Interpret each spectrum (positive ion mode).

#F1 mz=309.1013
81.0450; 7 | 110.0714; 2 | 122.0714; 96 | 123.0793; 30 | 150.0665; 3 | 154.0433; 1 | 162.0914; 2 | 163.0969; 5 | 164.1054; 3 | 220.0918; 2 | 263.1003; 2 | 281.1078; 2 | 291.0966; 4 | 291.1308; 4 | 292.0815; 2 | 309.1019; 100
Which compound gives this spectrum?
[M+H]+ of C13H16N4O3S; best candidate, uncertain: cycotiamine, CC(=C1CCOC(=O)S1)N(C=O)Cc1cnc(C)nc1N. Estimated probability 0.52. Retention time: 2.0 min.
Peak assignments: 81.0450: C4H5N2+; 122.0714: C6H8N3+; 123.0793: C6H9N3+•; 309.1019: C13H17N4O3S+ (precursor)
Candidates for C13H16N4O3S [M+H]+, with the chance of each: cycotiamine, CC(=C1CCOC(=O)S1)N(C=O)Cc1cnc(C)nc1N: 0.52; not listed: 0.48

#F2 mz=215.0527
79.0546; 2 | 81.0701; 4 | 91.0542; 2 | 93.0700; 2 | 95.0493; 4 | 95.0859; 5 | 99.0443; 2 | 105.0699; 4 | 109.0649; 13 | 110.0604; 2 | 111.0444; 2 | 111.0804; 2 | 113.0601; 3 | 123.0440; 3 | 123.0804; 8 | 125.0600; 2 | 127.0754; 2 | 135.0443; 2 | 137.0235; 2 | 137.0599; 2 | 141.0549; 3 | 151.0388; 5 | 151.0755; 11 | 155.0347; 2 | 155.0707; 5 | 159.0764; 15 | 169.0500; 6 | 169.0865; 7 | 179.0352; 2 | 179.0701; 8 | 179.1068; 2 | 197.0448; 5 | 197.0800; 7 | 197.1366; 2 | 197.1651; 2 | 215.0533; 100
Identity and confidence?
Best ion formula, uncertain: C7H12NaO6+. The call may need more than this one scan. Retention time: 2.1 min.

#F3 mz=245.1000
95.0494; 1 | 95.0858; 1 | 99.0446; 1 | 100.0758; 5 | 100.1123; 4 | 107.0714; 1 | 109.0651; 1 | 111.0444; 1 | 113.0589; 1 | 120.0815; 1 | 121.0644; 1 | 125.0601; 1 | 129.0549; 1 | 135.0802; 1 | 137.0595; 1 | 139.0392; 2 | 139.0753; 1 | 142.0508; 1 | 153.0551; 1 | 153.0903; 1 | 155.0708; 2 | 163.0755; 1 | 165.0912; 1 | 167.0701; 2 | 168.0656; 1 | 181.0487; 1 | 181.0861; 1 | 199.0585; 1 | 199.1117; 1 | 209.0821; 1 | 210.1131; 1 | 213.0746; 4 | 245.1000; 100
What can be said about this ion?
Precursor loses CH4O to 213.0746, C2H6O to 199.0585. By mass alone: 168.0656 C8H10NO3+, 120.0815 C8H10N+, 109.0651 C7H9O+, 100.0758 C5H10NO+, 95.0858 C7H11+, 95.0494 C6H7O+. Commonly read as 120.0815 (phenylalanine immonium), though other structures fit. No formula scored well. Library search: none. Retention time: 2.1 min.

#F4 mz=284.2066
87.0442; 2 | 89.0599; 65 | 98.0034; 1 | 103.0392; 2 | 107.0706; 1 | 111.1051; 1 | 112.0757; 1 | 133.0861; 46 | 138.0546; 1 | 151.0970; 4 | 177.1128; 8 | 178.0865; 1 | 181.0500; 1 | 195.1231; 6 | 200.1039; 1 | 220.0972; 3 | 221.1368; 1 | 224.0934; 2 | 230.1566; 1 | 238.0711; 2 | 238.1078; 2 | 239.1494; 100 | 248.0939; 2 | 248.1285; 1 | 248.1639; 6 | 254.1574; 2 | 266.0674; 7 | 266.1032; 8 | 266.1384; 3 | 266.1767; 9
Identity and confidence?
[M+NH4]+ of C12H26O6; best candidate, uncertain: 3,6,9,12,15-Pentaoxaheptadecan-1-ol, CCOCCOCCOCCOCCOCCO. Likely class: Organooxygen compounds. Estimated probability 0.53. Retention time: 2.2 min.
Peak assignments: 89.0599: C4H9O2+; 133.0861: C6H13O3+; 151.0970: C6H15O4+; 195.1231: C8H19O5+; 239.1494: C10H23O6+
Candidates for C12H26O6 [M+NH4]+, with the chance of each: 3,6,9,12,15-Pentaoxaheptadecan-1-ol, CCOCCOCCOCCOCCOCCO: 0.53; not listed: 0.47

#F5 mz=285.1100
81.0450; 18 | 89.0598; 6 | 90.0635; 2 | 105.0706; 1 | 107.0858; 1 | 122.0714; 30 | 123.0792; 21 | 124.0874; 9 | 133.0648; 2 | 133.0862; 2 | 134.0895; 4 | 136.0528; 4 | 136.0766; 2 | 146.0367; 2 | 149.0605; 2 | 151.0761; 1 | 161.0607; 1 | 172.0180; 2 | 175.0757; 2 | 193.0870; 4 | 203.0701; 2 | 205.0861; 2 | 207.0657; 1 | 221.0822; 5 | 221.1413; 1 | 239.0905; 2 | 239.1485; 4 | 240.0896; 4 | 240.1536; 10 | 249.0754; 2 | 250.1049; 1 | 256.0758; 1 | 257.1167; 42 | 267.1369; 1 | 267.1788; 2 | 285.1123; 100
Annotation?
Precursor loses CH3NO to 240.0896. By mass alone: 124.0874 C6H10N3+, 122.0714 C6H8N3+, 89.0598 C4H9O2+, 81.0450 C4H5N2+. Commonly read as 89.0598 (polyethylene glycol unit), though other structures fit. No formula scored well. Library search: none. Retention time: 2.3 min.

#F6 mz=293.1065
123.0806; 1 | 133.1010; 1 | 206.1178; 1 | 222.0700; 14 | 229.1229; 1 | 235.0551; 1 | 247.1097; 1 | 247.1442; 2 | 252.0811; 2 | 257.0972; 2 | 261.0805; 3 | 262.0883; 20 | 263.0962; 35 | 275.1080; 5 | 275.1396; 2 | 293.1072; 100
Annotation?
Precursor loses CH2O to 263.0962. Candidate ion formulas, none certain: C13H17N4O2S+, score 0.84. If right, neutral C13H16N4O2S, [M+H]+. Under C13H17N4O2S+: fragments: 263.0962 C12H15N4OS+, 261.0805 C12H13N4OS+, 252.0811 C11H14N3O2S+, 222.0700 C10H12N3OS+. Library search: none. Retention time: 2.3 min.

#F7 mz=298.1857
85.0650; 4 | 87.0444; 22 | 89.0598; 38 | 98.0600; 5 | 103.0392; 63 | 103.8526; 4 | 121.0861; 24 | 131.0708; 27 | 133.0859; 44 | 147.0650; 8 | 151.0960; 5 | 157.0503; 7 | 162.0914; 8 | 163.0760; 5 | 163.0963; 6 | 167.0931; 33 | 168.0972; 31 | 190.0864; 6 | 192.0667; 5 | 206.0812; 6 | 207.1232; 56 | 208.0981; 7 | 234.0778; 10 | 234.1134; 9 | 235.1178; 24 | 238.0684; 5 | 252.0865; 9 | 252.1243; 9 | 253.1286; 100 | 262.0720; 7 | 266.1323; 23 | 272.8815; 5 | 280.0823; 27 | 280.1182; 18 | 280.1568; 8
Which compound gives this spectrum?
Ion C12H28NO7+, likely [M+NH4]+ of C12H24O7; structure open. Estimated probability 0.78. Retention time: 2.3 min.
Peak assignments: 85.0650: C5H9O+; 87.0444: C4H7O2+; 89.0598: C4H9O2+; 103.0392: C4H7O3+; 121.0861: C5H13O3+; 131.0708: C6H11O3+; 133.0859: C6H13O3+; 147.0650: C6H11O4+; 151.0960: C6H15O4+; 157.0503: C7H9O4+; 162.0914: C10H12NO+; 163.0760: C10H11O2+; 163.0963: C7H15O4+; 207.1232: C9H19O5+; 235.1178: C10H19O6+; 253.1286: C10H21O7+
Candidates for C12H24O7 [M+NH4]+, with the chance of each: CCOC(=O)COCCOCCOCCOCCO: 0.26; not listed: 0.74

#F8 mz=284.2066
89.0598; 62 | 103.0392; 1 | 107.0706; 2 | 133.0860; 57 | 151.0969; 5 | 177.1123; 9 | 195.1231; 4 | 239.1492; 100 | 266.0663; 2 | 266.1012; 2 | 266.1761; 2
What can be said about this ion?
[M+NH4]+ of C12H26O6; best candidate, uncertain: 3,6,9,12,15-Pentaoxaheptadecan-1-ol, CCOCCOCCOCCOCCOCCO. Likely class: Organooxygen compounds. Estimated probability 0.55. Retention time: 2.3 min.
Peak assignments: 89.0598: C4H9O2+; 133.0860: C6H13O3+; 151.0969: C6H15O4+; 195.1231: C8H19O5+; 239.1492: C10H23O6+
Candidates for C12H26O6 [M+NH4]+, with the chance of each: 3,6,9,12,15-Pentaoxaheptadecan-1-ol, CCOCCOCCOCCOCCOCCO: 0.55; not listed: 0.45

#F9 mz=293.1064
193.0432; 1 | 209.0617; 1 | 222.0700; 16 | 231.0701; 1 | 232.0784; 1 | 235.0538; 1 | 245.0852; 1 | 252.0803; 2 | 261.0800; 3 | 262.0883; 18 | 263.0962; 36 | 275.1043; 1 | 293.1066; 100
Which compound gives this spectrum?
Precursor loses CH2O to 263.0962. Candidate ion formulas, none certain: C13H17N4O2S+, score 0.69. If right, neutral C13H16N4O2S, [M+H]+. Under C13H17N4O2S+: assigned ions: 263.0962 C12H15N4OS+, 261.0800 C12H13N4OS+, 252.0803 C11H14N3O2S+, 222.0700 C10H12N3OS+. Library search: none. Retention time: 2.4 min.

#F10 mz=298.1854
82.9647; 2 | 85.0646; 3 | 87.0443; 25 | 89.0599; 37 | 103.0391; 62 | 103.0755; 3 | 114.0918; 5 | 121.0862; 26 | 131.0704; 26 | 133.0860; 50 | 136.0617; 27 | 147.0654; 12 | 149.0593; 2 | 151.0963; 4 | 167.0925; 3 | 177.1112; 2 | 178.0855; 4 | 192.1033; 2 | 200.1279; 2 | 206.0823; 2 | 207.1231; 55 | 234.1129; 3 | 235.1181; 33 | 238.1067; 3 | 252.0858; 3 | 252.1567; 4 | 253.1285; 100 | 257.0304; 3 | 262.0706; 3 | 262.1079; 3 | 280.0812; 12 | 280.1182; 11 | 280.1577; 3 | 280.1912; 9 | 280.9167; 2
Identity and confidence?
Ion C12H28NO7+, likely [M+NH4]+ of C12H24O7; structure open. Estimated probability 0.79. Retention time: 2.5 min.
Peak assignments: 87.0443: C4H7O2+; 89.0599: C4H9O2+; 103.0391: C4H7O3+; 121.0862: C5H13O3+; 131.0704: C6H11O3+; 133.0860: C6H13O3+; 147.0654: C6H11O4+; 207.1231: C9H19O5+; 235.1181: C10H19O6+; 253.1285: C10H21O7+
Candidates for C12H24O7 [M+NH4]+, with the chance of each: CCOC(=O)COCCOCCOCCOCCO: 0.26; not listed: 0.74

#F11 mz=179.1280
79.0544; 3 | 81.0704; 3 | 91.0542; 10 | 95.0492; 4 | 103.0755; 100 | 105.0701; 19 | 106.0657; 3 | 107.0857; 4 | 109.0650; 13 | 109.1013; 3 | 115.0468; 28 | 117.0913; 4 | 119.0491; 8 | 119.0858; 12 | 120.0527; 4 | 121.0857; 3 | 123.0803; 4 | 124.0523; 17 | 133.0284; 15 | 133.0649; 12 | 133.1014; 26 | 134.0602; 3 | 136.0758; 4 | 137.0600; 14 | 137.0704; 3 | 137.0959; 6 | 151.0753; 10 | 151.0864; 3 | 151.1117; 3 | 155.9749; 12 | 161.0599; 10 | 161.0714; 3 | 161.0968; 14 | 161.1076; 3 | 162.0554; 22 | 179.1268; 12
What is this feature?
Ion C8H19O4+, likely [M+H]+ of C8H18O4; structure open. Retention time: 2.5 min.

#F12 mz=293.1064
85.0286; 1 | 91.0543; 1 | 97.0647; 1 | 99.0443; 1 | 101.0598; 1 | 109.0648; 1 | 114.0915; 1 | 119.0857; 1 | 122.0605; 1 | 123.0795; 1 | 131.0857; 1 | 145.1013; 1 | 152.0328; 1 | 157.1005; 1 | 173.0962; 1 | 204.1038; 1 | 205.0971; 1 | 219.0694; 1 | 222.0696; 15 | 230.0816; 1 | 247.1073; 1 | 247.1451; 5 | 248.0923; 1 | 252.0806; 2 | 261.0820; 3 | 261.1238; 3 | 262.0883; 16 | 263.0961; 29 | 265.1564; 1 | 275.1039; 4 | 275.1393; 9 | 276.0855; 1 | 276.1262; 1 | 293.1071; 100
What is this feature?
Precursor loses CH2O to 263.0961. Candidate ion formulas, none certain: C13H17N4O2S+, score 0.15. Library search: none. Retention time: 2.6 min.

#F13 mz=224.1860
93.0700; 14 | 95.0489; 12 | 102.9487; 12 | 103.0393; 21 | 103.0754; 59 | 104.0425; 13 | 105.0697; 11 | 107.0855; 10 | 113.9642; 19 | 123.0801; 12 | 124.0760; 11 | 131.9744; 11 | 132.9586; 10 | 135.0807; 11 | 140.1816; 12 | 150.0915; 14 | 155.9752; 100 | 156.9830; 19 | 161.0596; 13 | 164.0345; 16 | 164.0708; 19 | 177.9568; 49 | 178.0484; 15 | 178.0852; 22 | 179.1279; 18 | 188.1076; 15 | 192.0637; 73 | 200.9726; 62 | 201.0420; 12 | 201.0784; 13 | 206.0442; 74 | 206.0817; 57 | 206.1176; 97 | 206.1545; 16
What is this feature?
Precursor loses C2H7N to 179.1279. No formula scored well. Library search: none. Retention time: 2.6 min.

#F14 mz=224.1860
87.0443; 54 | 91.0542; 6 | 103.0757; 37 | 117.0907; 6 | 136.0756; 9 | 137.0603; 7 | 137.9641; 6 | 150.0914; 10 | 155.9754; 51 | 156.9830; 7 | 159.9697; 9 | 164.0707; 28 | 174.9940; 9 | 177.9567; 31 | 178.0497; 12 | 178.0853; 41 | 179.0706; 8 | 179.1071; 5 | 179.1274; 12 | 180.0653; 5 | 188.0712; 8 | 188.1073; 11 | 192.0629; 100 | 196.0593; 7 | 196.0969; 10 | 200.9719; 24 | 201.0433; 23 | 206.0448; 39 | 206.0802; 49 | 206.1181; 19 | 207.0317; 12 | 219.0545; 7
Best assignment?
Best ion formula, uncertain: C10H26NO4+. The call may need more than this one scan. Retention time: 2.7 min.

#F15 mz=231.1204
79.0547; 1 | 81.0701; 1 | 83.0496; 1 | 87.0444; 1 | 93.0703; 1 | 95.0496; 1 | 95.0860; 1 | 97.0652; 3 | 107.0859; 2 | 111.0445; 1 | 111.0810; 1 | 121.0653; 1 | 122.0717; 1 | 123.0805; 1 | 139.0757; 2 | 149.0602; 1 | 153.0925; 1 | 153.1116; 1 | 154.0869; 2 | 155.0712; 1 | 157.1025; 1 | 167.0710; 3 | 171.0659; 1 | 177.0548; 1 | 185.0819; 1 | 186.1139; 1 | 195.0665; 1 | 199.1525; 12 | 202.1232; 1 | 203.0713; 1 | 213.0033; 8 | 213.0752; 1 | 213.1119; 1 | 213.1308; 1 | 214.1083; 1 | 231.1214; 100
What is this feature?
The ion is C9H20NaO5+. Another ion of the same compound would help confirm this. Retention time: 2.7 min.

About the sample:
Organism or sample type: Pseudo-nitzschia subpacifica
MS platform: Q-Exactive
Study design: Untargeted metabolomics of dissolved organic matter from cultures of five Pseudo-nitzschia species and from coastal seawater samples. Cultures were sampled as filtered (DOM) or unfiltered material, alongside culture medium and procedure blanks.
Extract: filtered (DOM)
Material: culture dissolved organic matter
Title: Pseudonitzschia Metabolomes
